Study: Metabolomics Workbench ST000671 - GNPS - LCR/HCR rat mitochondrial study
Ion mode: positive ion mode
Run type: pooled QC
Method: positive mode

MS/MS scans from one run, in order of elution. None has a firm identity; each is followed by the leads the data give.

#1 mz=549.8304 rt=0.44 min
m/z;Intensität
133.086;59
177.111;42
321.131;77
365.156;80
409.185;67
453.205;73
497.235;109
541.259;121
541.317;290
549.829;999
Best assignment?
By mass alone: 133.086 C6H13O3+.

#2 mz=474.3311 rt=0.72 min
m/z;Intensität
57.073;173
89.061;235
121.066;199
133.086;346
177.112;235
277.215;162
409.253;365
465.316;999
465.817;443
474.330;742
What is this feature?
By mass alone: 121.066 C8H9O+, 89.061 C4H9O2+.

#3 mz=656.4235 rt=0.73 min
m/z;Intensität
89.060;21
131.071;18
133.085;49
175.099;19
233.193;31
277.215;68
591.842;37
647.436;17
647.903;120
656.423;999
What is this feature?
By mass alone: 131.071 C6H11O3+, 89.060 C4H9O2+.

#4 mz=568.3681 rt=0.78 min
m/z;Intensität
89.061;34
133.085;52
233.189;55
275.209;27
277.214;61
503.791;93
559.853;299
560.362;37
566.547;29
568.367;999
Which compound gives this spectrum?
Unassigned.

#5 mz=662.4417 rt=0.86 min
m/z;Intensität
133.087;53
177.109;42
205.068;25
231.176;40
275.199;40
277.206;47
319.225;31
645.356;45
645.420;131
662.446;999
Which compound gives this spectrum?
Neutral losses: NH3 to 645.420. By mass alone: 133.087 C6H13O3+.

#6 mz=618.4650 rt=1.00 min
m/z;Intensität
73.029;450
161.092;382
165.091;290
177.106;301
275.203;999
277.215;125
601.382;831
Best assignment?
By mass alone: 161.092 C6H13N2O3+, 73.029 C3H5O2+.

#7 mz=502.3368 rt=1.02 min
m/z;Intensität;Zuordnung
103.040;32;C4H7O3+
121.064;31;C8H9O+
233.188;65;C14H23N3+•
277.217;72;
315.178;40;C12H23N6O4+
373.185;183;C14H25N6O6+
427.304;30;C20H39N6O4+ (C2H5NO2 lost)
467.301;145;C22H39N6O5+ (H2O + NH3 lost)
485.311;233;C22H41N6O6+ (NH3 lost)
502.337;999;C22H44N7O6+ precursor
What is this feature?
Tentative composition C22H44N7O6+. This spectrum alone may not be enough to confirm it.

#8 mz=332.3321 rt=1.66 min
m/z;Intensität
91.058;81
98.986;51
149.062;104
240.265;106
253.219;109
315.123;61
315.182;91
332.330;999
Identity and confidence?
Tentative composition C23H42N+.

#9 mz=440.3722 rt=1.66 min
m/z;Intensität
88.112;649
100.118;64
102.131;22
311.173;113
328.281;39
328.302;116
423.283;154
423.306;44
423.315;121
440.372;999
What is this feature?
Ranked ion formulas (unconfirmed): C26H50NO4+ (38% of fragment height). By mass alone: 88.112 C5H14N+.

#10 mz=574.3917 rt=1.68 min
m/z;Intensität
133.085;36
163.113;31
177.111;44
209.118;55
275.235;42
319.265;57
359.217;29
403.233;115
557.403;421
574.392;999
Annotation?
By mass alone: 163.113 C11H15O+.

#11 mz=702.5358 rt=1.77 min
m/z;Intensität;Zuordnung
89.060;12;C4H9O2+
133.086;40;C6H13O3+
177.111;22;
184.075;21;C12H10NO+
415.248;14;
459.287;11;
503.305;198;C22H47O12+
685.490;11;
685.518;11;
702.537;999;C35H76NO12+ precursor
Best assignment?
Tentative composition C35H76NO12+. This spectrum alone may not be enough to confirm it.
Chance of each structure for C35H72O12 [M+NH4]+: CCCCCCCCCCCCCOCCOCCOCCOCCOCCOCCOCCOCCOCCOCCOCCO: 0.17; CC(C)CCCCCCCCCCOCCOCCOCCOCCOCCOCCOCCOCCOCCOCCOCCO: 0.03; not listed: 0.80

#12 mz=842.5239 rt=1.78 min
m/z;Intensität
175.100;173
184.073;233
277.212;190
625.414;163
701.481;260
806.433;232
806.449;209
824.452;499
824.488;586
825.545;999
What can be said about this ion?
No confident match or formula.

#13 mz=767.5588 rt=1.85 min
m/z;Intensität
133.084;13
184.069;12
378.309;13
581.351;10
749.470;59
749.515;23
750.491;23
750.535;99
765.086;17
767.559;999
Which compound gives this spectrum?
Neutral losses: NH3 to 750.535.

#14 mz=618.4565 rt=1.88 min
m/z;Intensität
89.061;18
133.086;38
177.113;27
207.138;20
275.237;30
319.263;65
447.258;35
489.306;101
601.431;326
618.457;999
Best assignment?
Ranked ion formulas (unconfirmed): C33H64NO9+ (97% of fragment height). The first would be C33H60O9 as [M+NH4]+. If C33H64NO9+: fragments: 601.431 C33H61O9+, 489.306 C25H45O9+, 447.258 C22H39O9+, 319.263 C21H35O2+, 275.237 C19H31O+, 207.138 C13H19O2+. Neutral losses: NH3 to 601.431.

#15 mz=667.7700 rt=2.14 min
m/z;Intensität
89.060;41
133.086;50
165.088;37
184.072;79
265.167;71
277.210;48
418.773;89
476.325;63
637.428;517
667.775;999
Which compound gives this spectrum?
By mass alone: 133.086 C6H13O3+, 89.060 C4H9O2+.
